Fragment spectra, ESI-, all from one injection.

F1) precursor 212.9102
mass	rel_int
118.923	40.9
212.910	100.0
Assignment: Likely inorganic or metal-containing ion. Retention 23.2 min. Collision energy 21.5.

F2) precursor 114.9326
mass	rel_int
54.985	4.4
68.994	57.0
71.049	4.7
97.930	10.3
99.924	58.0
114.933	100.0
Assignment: Likely inorganic or metal-containing ion. A better scan would help confirm this. The spectrum may be mixed. Retention 23.2 min. Collision energy 21.5.

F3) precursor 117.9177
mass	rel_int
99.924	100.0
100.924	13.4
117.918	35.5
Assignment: Likely inorganic or metal-containing ion. A better scan would help confirm this. The spectrum may be mixed. Retention 23.2 min. Collision energy 21.5.

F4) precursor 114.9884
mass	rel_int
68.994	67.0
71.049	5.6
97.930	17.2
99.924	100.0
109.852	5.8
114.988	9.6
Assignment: Likely inorganic or metal-containing ion. A better scan would help confirm this. The spectrum may be mixed. Retention 23.2 min. Collision energy 21.5.

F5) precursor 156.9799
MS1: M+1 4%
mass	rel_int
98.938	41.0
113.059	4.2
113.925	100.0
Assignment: Likely inorganic or metal-containing ion. Retention 23.2 min. Collision energy 21.5.

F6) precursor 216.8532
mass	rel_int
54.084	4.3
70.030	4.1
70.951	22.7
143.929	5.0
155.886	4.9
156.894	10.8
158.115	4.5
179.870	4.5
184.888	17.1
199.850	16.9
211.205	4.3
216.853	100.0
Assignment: Likely inorganic or metal-containing ion. Retention 23.2 min. Collision energy 21.5.

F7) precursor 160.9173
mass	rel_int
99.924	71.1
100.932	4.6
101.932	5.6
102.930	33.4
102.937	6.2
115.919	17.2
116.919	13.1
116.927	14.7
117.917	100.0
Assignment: Likely inorganic or metal-containing ion. The spectrum may be mixed. Retention 23.2 min. Collision energy 21.5.

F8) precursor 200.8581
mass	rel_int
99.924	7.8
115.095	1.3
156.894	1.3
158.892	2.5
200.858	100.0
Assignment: Likely inorganic or metal-containing ion. Retention 23.2 min. Collision energy 21.5.

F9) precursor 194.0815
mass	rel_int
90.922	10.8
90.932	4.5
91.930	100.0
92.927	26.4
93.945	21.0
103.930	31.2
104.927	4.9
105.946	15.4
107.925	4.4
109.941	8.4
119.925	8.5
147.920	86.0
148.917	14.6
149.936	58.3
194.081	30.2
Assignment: Likely inorganic or metal-containing ion. The spectrum may be mixed. Retention 23.2 min. Collision energy 21.5.

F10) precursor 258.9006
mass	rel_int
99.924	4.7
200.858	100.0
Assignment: Likely inorganic or metal-containing ion. A better scan would help confirm this. Retention 23.3 min. Collision energy 21.5.

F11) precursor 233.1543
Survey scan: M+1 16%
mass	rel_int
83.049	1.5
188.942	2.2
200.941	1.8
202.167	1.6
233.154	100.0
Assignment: Likely inorganic or metal-containing ion. A better scan would help confirm this. Retention 23.3 min. Collision energy 21.5.

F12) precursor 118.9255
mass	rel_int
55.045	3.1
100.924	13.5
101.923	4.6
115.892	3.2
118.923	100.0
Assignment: Likely inorganic or metal-containing ion. The spectrum may be mixed. Retention 23.3 min. Collision energy 21.5.

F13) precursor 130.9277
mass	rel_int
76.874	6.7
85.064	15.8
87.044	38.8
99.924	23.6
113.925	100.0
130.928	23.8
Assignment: Likely inorganic or metal-containing ion. The spectrum may be mixed. Retention 23.3 min. Collision energy 21.5.

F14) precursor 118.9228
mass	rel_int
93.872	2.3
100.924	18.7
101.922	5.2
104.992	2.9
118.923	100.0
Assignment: Likely inorganic or metal-containing ion. The spectrum may be mixed. Retention 23.3 min. Collision energy 21.5.

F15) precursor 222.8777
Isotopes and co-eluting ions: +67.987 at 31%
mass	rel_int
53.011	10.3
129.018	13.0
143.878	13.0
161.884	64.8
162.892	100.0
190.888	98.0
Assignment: Likely inorganic or metal-containing ion. Retention 23.3 min. Collision energy 21.5.

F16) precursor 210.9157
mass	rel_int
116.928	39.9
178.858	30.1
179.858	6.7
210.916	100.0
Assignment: Likely inorganic or metal-containing ion. Retention 23.3 min. Collision energy 21.5.

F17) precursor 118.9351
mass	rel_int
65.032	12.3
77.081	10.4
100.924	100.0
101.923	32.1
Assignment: Likely inorganic or metal-containing ion. The spectrum may be mixed. Retention 23.3 min. Collision energy 21.5.

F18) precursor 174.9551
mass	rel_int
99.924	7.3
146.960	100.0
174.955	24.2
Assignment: Likely inorganic or metal-containing ion. Retention 23.3 min. Collision energy 21.5.

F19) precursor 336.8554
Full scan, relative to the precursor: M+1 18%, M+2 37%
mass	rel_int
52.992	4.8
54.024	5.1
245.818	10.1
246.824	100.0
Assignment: Likely inorganic or metal-containing ion. Retention 23.3 min. Collision energy 21.5.

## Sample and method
Source: Solanum lycopersicum
Mass spectrometer: Thermo Q Exactive Plus Orbitrap
Preparation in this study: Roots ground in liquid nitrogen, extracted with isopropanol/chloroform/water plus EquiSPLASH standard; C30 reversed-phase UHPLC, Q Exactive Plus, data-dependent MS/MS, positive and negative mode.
Run details: method: C30 reversed phase, negative mode; extract: isopropanol/chloroform/methanol lipid extraction; material: roots; treatment: control (no waterlogging); strain: Moneymaker
Title: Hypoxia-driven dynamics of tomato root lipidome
